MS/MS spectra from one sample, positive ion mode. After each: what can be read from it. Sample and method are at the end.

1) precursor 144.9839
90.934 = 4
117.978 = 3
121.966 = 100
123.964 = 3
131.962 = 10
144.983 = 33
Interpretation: Ion formula probably C5H2N2NaS+. A better scan would help confirm this. Some main peaks are unassigned, so the spectrum may be mixed. Eluted at 10.0 min.

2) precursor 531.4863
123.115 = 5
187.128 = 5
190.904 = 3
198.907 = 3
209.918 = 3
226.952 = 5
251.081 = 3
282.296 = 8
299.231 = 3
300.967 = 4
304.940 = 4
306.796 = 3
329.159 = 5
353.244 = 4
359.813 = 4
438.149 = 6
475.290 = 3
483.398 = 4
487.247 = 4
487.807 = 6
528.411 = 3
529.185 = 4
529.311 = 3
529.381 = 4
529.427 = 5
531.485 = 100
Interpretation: Ion formula probably C32H64N2NaO2+. This ion alone may not settle the call. Eluted at 9.7 min.

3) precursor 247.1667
80.948 = 9
95.088 = 4
123.876 = 2
124.087 = 100 "C6H10N3+ (C6H9N3 lost)"
125.090 = 7
139.982 = 2
148.086 = 13 "C8H10N3+ (C4H9N3 lost)"
165.108 = 6
174.091 = 3
189.108 = 2
191.031 = 3
206.140 = 6 "C10H16N5+ (C2H3N lost)"
207.141 = 2
221.148 = 2
230.145 = 3
242.871 = 2
247.167 = 14 "precursor"
Interpretation: Ion formula probably C12H19N6+. A better scan would help confirm this. Eluted at 9.8 min.

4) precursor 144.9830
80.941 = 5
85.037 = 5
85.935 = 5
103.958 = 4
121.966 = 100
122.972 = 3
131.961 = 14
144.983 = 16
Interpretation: Reads as inorganic or metal-containing ion. Eluted at 9.8 min.

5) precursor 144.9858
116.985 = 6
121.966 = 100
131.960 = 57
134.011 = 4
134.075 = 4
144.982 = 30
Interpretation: Reads as inorganic or metal-containing ion. A better scan would help confirm this. Eluted at 9.8 min.

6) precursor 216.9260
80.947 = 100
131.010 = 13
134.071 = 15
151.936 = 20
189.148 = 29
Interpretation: Reads as inorganic or metal-containing ion. A better scan would help confirm this. Eluted at 10.1 min.

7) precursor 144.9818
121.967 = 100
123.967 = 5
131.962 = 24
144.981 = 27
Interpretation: Reads as inorganic or metal-containing ion. Eluted at 9.8 min.

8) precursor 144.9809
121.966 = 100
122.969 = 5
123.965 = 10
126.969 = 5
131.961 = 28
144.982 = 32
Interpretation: Reads as inorganic or metal-containing ion. Eluted at 9.9 min.

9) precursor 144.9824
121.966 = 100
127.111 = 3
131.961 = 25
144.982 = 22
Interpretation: Ion formula probably C5H2N2NaS+. Some main peaks are unassigned, so the spectrum may be mixed. Eluted at 9.9 min.

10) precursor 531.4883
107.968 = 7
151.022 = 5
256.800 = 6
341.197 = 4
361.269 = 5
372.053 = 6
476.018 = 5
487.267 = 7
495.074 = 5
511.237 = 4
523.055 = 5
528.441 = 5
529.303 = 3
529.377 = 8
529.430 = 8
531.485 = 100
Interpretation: Ion formula probably C32H64N2NaO2+. This ion alone may not settle the call. Eluted at 9.7 min.

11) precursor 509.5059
97.103 = 5
116.059 = 5
131.033 = 5
134.078 = 6
176.037 = 5
181.155 = 6
181.947 = 5
187.151 = 6
190.903 = 5
191.903 = 7
195.005 = 5
226.217 = 7 "C14H28NO+"
234.826 = 5
253.264 = 21 "C16H33N2+"
254.247 = 65 "C16H32NO+"
255.251 = 18
256.258 = 4
265.711 = 6
271.234 = 6
271.274 = 17 "C16H35N2O+"
272.282 = 5
281.297 = 15
282.280 = 100 "C18H36NO+"
283.179 = 5
283.281 = 13
284.290 = 7
299.305 = 11 "C18H39N2O+"
310.311 = 6 "C20H40NO+ (C12H25NO lost)"
315.929 = 4
331.169 = 5
343.195 = 4
379.024 = 5
382.070 = 5
490.729 = 5
507.332 = 17
509.503 = 90 "precursor"
Interpretation: Ion formula probably C32H65N2O2+. A better scan would help confirm this. Eluted at 9.7 min.
Possible structures for C32H64N2O2 [M+H]+ (probability): N-[2-(tetradecanoylamino)ethyl]hexadecanamide, CCCCCCCCCCCCCCCC(=O)NCCNC(=O)CCCCCCCCCCCCC (0.09) | N-[4-(tetradecanoylamino)butyl]tetradecanamide, CCCCCCCCCCCCCC(=O)NCCCCNC(=O)CCCCCCCCCCCCC (0.03) | other (0.88)

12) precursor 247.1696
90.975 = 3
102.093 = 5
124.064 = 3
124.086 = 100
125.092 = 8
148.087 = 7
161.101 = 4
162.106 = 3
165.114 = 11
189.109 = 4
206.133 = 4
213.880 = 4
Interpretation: Ion formula probably C16H23O2+. A better scan would help confirm this. Some main peaks are unassigned, so the spectrum may be mixed. Eluted at 9.7 min.

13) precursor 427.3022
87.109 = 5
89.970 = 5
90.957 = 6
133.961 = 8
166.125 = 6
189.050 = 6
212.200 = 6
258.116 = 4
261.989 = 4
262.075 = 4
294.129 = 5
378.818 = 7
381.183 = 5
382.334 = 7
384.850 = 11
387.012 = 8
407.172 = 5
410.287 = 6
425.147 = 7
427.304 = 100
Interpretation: Ion formula probably C22H44NaO6+. A better scan would help confirm this. Eluted at 9.7 min.

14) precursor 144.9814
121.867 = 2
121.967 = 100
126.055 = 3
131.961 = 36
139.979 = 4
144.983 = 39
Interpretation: Ion formula probably C2H7ClO3P+. Some main peaks are unassigned, so the spectrum may be mixed. Eluted at 9.8 min.

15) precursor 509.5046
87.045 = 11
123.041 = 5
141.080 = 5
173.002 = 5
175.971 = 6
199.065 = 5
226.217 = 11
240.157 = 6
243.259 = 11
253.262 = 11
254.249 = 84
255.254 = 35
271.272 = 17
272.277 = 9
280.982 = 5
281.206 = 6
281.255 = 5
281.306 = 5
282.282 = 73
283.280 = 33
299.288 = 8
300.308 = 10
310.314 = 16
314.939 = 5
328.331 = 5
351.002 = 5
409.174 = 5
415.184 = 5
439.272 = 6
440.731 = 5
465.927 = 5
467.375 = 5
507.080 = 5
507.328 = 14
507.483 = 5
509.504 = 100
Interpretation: Ion formula probably C32H65N2O2+. Eluted at 9.7 min.

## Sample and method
Sample origin: Homo sapiens
MS platform: maXis
Study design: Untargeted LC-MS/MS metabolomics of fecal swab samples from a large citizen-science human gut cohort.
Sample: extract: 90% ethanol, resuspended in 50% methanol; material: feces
Dataset: AmericanGut3K dataset
Tags: Fecal
Repository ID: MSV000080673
